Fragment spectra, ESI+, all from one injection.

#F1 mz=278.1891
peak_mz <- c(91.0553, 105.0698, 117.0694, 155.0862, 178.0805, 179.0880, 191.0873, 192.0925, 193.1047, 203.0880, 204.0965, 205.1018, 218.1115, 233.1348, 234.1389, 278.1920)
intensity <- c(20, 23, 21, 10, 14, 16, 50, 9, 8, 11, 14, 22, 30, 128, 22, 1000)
The ion is C20H24N+. This scan alone may not settle the call. tR 4.2 min.

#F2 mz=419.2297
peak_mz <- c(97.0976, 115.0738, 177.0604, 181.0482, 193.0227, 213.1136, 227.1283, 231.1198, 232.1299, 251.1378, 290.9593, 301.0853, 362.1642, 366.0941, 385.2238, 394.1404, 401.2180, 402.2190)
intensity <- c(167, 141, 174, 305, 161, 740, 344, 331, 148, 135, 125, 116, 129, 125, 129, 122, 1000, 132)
Tentative composition C20H35O9+. This scan alone may not settle the call. tR 4.2 min.

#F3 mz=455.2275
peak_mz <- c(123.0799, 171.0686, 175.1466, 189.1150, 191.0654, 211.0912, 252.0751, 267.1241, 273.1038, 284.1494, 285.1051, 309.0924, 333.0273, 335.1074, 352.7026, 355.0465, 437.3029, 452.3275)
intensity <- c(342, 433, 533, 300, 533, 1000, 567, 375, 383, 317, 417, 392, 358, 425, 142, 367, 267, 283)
Tentative composition C21H36NaO9+. This ion alone may not settle the call. tR 4.4 min.

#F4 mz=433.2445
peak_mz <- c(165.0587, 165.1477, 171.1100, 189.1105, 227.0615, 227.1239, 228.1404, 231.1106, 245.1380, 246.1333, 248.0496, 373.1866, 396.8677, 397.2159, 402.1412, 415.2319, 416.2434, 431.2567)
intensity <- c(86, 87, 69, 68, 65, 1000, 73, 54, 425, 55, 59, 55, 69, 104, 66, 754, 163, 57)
The ion is C21H37O9+. This scan alone may not settle the call. tR 4.5 min.

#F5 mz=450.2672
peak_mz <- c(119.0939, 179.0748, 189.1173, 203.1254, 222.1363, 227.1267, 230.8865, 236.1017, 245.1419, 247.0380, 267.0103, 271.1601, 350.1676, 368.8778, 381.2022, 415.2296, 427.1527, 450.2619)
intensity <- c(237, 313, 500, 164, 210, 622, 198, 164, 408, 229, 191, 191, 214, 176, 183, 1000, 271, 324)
The ion is C21H40NO9+. This scan alone may not settle the call. tR 4.5 min.

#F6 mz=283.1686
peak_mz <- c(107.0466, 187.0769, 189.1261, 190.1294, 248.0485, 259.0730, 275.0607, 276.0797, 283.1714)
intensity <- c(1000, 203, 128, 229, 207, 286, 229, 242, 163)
Tentative composition C19H23O2+. This scan alone may not settle the call. Much of the strong signal is not assigned to this ion. tR 4.5 min.

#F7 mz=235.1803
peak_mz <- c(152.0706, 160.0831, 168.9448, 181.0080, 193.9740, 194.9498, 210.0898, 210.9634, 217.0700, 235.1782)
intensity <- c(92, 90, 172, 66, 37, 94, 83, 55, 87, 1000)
The ion is C14H23N2O+. This scan alone may not settle the call. tR 4.6 min.

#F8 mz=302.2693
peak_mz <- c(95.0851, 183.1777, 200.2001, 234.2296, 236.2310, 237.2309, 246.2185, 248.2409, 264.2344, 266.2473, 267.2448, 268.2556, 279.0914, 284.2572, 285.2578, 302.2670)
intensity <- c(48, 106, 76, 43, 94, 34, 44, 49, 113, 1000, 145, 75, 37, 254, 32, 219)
C17H36NO3+; most likely C17H35NO3 as [M+H]+. No structure assigned. This scan alone may not settle the call. tR 4.6 min.
Candidates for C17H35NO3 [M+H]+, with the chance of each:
- 2-dodecyl-5-(hydroxymethyl)pyrrolidine-3,4-diol, CCCCCCCCCCCCC1NC(CO)C(O)C1O (0.06)
- 2-(hydroxymethyl)-6-undecylpiperidine-3,4-diol, CCCCCCCCCCCC1CC(O)C(O)C(CO)N1 (0.04)
- not listed (0.90)
Peak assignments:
- m/z 302.2670 C17H36NO3+ precursor
- m/z 284.2572 C17H34NO2+ (H2O lost)
- m/z 266.2473 C17H32NO+ (2 H2O lost)
- m/z 200.2001 C12H26NO+ (C5H10O2 lost)
- m/z 95.0851 C7H11+

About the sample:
Organism: Homo sapiens
Mass spectrometer: maXis
Preparation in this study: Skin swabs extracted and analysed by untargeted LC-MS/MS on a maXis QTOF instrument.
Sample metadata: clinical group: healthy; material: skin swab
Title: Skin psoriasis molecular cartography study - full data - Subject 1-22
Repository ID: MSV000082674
